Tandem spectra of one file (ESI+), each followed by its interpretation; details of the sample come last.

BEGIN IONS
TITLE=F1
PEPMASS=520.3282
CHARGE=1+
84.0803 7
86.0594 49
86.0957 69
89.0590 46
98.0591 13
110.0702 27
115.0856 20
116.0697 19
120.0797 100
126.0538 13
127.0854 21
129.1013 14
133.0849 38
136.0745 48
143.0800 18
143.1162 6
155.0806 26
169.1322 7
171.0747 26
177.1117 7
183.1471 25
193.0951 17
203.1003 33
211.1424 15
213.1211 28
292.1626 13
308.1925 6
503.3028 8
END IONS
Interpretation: Ion formula C22H50NO12+; adduct and structure open. A better scan would help confirm this. Elutes at 134 s.
Annotated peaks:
  503.3028 = C22H47O12+ (NH3 lost)
  133.0849 = C6H13O3+
  89.0590 = C4H9O2+

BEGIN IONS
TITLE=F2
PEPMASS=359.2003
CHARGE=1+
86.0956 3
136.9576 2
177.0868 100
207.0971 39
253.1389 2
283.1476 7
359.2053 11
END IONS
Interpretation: Ion formula C14H27N6O5+; adduct and structure open. Elutes at 199 s.
Annotated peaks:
  177.0868 = C7H9N6+
Candidates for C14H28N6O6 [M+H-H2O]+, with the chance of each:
  0.30 COCN(CO)c1nc(N(COC)COC)nc(N(COC)COC)n1
  0.70 something else

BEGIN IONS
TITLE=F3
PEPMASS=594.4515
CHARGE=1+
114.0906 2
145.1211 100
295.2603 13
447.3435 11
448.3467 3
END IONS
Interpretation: Tentative formulas, best first: C31H64NO9+ 0.87. The first would be C31H60O9 as [M+NH4]+. If C31H64NO9+: fragments: 447.3435 C28H47O4+, 295.2603 C19H35O2+, 145.1211 C8H17O2+. Elutes at 390 s.

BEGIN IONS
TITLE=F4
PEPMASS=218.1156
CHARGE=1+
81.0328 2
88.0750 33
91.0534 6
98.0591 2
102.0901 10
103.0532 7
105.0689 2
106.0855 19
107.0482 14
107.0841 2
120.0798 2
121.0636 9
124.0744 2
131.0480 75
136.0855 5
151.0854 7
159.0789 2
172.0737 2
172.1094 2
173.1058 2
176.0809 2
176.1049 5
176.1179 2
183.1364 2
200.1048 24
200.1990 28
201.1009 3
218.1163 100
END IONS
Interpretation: Likely formula C13H15NO2 ([M+H]+, ion C13H16NO2+). Elutes at 157 s.
Annotated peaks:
  218.1163 = C13H16NO2+ (precursor)
  200.1048 = C13H14NO+ (H2O lost)
  176.1049 = C11H14NO+ (C2H2O lost)
  131.0480 = C9H7O+ (C4H9NO lost)
  121.0636 = C8H9O+ (C5H7NO lost)
  107.0482 = C7H7O+
  103.0532 = C8H7+
  102.0901 = C5H12NO+
  91.0534 = C7H7+
  88.0750 = C4H10NO+
Candidates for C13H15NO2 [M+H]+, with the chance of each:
  0.45 1-morpholin-4-yl-3-phenylprop-2-en-1-one, O=C(C=Cc1ccccc1)N1CCOCC1
  0.55 something else

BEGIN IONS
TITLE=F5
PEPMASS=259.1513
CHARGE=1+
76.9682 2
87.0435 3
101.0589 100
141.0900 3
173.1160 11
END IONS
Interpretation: Tentative composition C13H23O5+. Elutes at 260 s.
Annotated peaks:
  173.1160 = C9H17O3+ (C4H6O2 lost)
  101.0589 = C5H9O2+

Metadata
Source: Homo sapiens
Instrument: Q Exactive
Preparation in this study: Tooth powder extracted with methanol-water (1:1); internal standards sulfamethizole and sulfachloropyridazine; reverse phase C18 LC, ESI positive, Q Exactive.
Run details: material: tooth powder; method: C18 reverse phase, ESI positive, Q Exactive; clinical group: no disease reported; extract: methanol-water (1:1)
Title: phase2 1000 teeth
Tags: Teeth, Stains
